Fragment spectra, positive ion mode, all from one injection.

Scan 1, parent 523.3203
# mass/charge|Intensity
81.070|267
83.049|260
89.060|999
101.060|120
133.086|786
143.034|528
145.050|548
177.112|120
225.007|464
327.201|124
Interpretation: Small ions: 101.060 C5H9O2+, 89.060 C4H9O2+, 83.049 C5H7O+, 81.070 C6H9+. Possible markers: 89.060 (polyethylene glycol unit). Elutes at 2.2 min.

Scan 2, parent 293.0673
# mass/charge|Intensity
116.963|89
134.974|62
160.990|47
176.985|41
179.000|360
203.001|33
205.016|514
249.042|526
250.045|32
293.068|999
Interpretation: Reads as iron adduct ion (FeC8H19N3O5+). Elutes at 2.2 min.

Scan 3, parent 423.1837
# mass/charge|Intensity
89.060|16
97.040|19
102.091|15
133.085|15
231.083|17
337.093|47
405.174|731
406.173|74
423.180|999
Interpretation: Losses from the precursor: H2O to 405.174. Tentative formulas, best first: C20H25F2N4O4+ (score 0.16, explains 69%); C23H24FN4O3+ (score 0.15, explains 69%). Elutes at 2.3 min.

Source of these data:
Instrument: Q Exactive
Run type: blank
Method: C18 RP-UHPLC Q Exactive positive
Title: Mass Spectrometric Assessment of Swabs Used for Sample Collection
